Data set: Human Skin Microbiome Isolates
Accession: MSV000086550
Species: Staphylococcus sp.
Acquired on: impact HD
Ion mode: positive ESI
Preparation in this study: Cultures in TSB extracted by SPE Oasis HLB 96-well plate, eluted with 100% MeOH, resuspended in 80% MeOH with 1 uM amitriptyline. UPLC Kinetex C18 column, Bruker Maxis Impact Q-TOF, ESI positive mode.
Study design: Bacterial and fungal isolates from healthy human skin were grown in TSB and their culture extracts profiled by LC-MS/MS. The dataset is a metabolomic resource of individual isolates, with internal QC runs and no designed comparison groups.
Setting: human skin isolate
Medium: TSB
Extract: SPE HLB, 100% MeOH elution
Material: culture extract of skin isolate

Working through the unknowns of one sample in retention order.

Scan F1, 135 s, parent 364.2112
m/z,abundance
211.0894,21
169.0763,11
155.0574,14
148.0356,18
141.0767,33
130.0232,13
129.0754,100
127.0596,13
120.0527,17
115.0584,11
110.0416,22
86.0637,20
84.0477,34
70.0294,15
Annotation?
Fragments with one fitting formula: 169.0763 C11H9N2+, 141.0767 C5H9N4O+. No confident formula. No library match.

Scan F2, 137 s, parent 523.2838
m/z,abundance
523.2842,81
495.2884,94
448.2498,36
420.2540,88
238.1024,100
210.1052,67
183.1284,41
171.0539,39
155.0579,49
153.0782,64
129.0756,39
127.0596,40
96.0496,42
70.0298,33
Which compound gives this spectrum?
Precursor loses CO to 495.2884, C2H5NO2 to 448.2498. No confident formula. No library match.

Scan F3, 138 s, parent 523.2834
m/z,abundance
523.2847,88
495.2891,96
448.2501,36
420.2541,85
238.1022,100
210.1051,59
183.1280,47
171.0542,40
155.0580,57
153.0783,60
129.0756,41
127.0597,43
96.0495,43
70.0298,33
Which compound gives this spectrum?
Precursor loses C2H5NO2 to 448.2501. No confident formula. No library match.

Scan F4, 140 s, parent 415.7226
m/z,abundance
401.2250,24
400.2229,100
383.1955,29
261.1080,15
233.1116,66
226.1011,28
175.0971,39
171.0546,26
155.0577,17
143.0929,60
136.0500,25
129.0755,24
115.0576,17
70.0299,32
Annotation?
Fragments with one fitting formula: 143.0929 C5H11N4O+, 136.0500 C6H6N3O+. No confident formula. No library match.

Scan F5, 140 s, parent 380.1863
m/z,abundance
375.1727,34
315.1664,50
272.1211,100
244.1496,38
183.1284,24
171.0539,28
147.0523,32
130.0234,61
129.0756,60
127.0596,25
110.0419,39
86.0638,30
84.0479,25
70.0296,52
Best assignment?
No confident formula. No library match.

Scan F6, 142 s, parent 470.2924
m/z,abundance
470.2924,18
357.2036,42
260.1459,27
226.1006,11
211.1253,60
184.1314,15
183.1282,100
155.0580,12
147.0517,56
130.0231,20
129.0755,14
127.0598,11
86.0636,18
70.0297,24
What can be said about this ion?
No confident formula. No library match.

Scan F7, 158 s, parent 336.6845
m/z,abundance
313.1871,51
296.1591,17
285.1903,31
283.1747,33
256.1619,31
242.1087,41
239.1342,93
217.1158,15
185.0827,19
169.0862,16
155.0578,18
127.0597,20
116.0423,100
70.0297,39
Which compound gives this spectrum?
No confident formula. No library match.

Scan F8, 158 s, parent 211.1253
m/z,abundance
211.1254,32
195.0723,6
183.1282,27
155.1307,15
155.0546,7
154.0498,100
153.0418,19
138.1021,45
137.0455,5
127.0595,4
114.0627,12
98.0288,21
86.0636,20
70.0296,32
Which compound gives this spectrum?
No confident formula. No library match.

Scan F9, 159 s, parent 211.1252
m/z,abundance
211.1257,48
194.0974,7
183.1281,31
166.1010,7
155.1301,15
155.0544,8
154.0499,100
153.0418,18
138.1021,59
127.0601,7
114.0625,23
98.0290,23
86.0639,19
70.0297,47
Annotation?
No confident formula. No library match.

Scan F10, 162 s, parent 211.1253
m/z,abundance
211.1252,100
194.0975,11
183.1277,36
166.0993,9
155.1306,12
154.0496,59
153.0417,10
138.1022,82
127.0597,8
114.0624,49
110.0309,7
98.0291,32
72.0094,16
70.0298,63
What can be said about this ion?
Precursor loses NH3 to 194.0975. No confident formula. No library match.

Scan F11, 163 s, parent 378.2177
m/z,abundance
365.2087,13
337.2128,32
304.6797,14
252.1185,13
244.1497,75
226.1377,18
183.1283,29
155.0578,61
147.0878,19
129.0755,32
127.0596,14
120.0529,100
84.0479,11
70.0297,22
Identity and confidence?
No confident formula. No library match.

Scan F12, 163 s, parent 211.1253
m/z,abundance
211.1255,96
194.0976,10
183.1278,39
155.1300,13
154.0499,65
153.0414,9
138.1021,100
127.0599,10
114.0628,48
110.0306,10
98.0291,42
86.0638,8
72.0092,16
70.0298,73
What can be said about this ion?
Precursor loses NH3 to 194.0976. No confident formula. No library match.

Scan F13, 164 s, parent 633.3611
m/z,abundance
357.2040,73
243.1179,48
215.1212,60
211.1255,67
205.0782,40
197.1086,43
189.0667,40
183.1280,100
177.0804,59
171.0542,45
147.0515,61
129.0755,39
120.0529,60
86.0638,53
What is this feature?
No confident formula. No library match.

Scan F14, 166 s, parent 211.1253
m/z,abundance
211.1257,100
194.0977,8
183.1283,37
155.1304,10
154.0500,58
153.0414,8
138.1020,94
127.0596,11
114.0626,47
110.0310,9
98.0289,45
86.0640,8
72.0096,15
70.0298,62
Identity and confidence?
No confident formula. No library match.

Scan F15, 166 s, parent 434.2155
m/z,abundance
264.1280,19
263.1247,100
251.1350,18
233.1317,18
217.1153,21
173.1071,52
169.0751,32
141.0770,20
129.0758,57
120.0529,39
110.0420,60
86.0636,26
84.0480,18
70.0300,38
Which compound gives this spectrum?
Fragments with one fitting formula: 173.1071 C11H13N2+, 141.0770 C5H9N4O+. No confident formula. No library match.

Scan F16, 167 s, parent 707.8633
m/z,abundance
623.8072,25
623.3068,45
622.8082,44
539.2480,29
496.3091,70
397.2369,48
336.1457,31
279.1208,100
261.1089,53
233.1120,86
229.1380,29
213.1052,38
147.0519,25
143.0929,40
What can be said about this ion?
Fragments with one fitting formula: 143.0929 C5H11N4O+. No confident formula. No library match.

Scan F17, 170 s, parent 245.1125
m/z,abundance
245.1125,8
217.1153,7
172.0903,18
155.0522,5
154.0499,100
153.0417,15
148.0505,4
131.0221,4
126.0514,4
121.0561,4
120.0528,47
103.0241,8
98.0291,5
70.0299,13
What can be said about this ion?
Precursor loses C3H9NO2 to 154.0499. Fragments with one fitting formula: 154.0499 C7H8NO3+. No confident formula. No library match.

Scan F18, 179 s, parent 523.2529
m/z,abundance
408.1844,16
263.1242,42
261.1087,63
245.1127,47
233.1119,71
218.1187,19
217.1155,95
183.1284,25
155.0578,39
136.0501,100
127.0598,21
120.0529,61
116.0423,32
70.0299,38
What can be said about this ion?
Fragments with one fitting formula: 136.0501 C6H6N3O+. No confident formula. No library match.

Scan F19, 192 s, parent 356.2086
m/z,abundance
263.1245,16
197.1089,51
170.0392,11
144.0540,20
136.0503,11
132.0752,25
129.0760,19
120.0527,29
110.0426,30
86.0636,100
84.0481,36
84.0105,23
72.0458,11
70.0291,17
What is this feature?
Fragments with one fitting formula: 70.0291 C3H4NO+. No confident formula. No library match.

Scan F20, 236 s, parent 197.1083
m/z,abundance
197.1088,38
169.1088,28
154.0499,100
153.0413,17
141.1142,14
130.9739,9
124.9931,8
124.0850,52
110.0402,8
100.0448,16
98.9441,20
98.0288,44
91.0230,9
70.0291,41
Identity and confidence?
No confident formula. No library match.

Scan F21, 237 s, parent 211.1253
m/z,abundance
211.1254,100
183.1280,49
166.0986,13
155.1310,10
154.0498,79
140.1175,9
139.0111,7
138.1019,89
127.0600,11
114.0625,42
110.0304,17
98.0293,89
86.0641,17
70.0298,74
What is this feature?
No confident formula. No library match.

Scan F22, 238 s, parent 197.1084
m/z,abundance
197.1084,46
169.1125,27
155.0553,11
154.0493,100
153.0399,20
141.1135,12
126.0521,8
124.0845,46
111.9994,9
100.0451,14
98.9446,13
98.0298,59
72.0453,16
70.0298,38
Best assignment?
Precursor loses CO to 169.1125. No confident formula. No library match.

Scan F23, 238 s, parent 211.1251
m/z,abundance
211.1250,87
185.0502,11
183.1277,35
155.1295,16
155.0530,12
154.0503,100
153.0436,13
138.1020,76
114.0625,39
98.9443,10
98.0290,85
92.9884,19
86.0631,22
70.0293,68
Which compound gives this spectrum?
No confident formula. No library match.

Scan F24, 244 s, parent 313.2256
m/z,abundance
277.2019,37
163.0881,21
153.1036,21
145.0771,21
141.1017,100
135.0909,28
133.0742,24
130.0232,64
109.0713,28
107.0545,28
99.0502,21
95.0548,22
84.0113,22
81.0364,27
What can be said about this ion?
No confident formula. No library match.

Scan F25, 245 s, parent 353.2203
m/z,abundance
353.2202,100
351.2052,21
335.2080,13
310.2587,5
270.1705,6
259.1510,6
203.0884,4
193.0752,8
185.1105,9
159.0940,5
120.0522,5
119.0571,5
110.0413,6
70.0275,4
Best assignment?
Precursor loses H2O to 335.2080. No confident formula. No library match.

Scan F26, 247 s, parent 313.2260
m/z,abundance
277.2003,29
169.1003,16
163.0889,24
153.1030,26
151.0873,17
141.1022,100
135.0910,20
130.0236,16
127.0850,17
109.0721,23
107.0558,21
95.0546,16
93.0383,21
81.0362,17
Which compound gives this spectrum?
Fragments with one fitting formula: 141.1022 C7H13N2O+. No confident formula. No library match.

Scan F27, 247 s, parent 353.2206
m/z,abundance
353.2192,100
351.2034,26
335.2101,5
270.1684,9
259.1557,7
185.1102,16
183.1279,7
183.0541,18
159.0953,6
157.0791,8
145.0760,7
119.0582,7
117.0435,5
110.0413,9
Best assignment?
Precursor loses H2O to 335.2101. Fragments with one fitting formula: 145.0760 C9H9N2+. No confident formula. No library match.

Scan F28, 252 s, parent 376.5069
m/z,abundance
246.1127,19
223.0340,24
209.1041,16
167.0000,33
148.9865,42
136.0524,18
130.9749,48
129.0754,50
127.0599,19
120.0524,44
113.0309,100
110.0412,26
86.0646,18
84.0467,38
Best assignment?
Reads as inorganic or metal-containing ion. A better scan would help confirm this.

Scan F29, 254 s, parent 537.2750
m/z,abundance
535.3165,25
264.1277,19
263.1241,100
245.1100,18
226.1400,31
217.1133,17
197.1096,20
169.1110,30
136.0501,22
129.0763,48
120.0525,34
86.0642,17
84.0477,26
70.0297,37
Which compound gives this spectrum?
Fragments with one fitting formula: 136.0501 C6H6N3O+. No confident formula. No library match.
